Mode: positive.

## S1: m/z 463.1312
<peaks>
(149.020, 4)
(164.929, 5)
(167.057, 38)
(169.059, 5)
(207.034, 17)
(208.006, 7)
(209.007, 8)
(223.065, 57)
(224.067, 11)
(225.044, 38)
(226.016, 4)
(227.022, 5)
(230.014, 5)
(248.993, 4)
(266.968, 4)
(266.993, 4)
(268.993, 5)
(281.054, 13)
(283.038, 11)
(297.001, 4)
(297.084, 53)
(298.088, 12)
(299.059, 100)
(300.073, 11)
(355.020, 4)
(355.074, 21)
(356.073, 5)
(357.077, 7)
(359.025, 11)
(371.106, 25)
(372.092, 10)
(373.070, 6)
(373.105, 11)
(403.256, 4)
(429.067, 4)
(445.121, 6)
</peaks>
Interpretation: No confident formula. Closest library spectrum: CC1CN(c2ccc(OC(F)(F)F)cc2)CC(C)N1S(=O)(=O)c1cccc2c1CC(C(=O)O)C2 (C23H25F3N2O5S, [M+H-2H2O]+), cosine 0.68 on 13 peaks; too weak to name it. Retention 424 s.

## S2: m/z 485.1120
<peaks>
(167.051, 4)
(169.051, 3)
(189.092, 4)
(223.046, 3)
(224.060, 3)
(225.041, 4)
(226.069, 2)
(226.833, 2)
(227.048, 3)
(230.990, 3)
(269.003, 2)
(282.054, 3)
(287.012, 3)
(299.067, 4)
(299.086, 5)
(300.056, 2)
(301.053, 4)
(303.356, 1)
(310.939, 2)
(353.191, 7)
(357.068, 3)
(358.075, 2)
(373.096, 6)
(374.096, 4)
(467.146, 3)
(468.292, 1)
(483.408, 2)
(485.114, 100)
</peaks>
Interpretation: Composition C23H21F3N2NaO3S+; not identified further. This ion alone may not settle the call. (p = 0.91). Retention 424 s.

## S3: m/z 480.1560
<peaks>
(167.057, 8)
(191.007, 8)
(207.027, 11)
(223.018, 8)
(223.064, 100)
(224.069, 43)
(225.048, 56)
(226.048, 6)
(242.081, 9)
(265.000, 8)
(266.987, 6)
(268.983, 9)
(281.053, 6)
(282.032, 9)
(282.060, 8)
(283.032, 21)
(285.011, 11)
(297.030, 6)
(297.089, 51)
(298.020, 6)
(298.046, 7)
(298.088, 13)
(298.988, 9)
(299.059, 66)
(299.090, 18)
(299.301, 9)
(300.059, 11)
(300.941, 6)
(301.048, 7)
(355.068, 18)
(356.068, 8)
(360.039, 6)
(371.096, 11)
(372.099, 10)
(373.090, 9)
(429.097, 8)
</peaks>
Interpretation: Best ion formula, uncertain: C23H25F3N3O3S+. This ion alone may not settle the call. (p = 0.87). Retention 424 s.
Peaks:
- m/z 223.064 C14H8FN2+

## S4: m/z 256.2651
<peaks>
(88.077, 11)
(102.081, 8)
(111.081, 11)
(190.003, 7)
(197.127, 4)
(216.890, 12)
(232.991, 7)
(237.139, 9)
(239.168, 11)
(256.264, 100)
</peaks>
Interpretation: Best ion formula, uncertain: C16H34NO+. This scan alone may not settle the call. Retention 426 s.

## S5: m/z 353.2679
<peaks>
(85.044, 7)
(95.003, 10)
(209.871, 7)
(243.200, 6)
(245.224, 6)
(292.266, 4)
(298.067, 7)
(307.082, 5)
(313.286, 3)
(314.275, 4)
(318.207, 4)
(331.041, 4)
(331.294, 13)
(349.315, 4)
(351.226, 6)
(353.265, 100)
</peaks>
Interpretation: Best ion formula, uncertain: C19H38NaO4+. This ion alone may not settle the call. Retention 433 s.

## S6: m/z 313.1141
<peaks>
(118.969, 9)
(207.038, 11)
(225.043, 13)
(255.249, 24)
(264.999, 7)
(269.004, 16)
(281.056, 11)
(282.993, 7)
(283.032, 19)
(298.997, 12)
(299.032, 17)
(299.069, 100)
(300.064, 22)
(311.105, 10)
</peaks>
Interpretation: Reads as siloxane background ion. This scan alone may not settle the call. (p = 0.91). Retention 435 s.

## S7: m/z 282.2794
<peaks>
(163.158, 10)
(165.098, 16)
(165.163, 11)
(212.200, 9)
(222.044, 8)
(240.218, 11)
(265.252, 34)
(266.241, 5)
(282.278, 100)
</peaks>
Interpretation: Tentatively the lipid FA 18:1 amide (C18H35NO, [M+H]+). (p = 0.63). Retention 437 s.
Peaks:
- m/z 282.278 C18H36NO+ (precursor)
- m/z 265.252 C18H33O+ (loss of NH3)
- m/z 212.200 C13H26NO+ (loss of C5H10)
- m/z 165.163 C12H21+

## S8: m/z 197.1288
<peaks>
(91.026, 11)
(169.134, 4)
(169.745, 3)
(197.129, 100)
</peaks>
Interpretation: Composition C10H17N2O2+; not identified further. This scan alone may not settle the call. Retention 443 s.

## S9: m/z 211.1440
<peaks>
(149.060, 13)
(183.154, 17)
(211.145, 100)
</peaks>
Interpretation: Best ion formula, uncertain: C11H19N2O2+. This scan alone may not settle the call. Retention 455 s.

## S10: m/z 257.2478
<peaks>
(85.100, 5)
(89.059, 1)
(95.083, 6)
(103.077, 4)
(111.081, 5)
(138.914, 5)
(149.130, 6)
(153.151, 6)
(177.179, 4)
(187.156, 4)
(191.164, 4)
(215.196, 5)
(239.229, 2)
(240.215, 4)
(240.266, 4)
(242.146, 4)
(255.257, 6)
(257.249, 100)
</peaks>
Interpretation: Composition C16H33O2+; not identified further. This scan alone may not settle the call. Retention 459 s.

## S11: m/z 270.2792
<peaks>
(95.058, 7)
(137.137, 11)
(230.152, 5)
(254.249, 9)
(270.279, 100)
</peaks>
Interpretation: Best ion formula, uncertain: C17H36NO+. Retention 459 s.

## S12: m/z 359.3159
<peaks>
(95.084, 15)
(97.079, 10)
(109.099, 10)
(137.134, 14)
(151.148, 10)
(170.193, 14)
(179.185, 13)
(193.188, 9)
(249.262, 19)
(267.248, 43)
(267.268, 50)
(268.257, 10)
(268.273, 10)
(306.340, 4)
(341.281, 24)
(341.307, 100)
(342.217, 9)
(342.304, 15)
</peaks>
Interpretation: Tentatively the lipid MG 18:0 (C21H42O4, [M+H]+). (p = 0.65). Retention 471 s.
Peaks:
- m/z 341.307 C21H41O3+ (loss of H2O)
- m/z 267.268 C18H35O+ (loss of C3H8O3)
- m/z 151.148 C11H19+
- m/z 137.134 C10H17+
- m/z 109.099 C8H13+
- m/z 95.084 C7H11+

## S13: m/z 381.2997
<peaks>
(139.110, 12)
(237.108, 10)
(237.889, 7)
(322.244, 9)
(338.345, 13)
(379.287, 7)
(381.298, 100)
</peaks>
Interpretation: Best ion formula, uncertain: C21H42NaO4+. This ion alone may not settle the call. Retention 471 s.

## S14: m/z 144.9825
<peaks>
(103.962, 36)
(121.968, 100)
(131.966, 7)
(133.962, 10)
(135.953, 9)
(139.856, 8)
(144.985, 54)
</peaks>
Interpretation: Reads as chromium adduct ion (CrC2H7NO3+). (p = 0.86). Retention 475 s.

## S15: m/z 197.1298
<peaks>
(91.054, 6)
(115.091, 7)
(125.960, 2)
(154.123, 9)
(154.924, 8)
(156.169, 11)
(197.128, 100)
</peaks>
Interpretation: Best ion formula, uncertain: C10H17N2O2+. This scan alone may not settle the call. Retention 483 s.

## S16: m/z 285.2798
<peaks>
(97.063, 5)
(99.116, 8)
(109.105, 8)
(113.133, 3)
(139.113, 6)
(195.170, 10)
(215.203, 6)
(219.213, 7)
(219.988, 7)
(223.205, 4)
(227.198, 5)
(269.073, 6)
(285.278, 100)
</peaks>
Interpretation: Composition C18H37O2+; not identified further. This scan alone may not settle the call. (p = 0.94). Retention 492 s.
Peaks:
- m/z 285.278 C18H37O2+ (precursor)
- m/z 227.198 C14H27O2+ (loss of C4H10)
- m/z 223.205 C15H27O+ (loss of C3H10O)
- m/z 219.213 C16H27+ (loss of C2H10O2)
- m/z 139.113 C9H15O+
- m/z 113.133 C8H17+
- m/z 99.116 C7H15+
- m/z 97.063 C6H9O+

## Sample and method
Instrument: maXis
Run type: blank
Data set: Staphylococcus healthy skin isolates
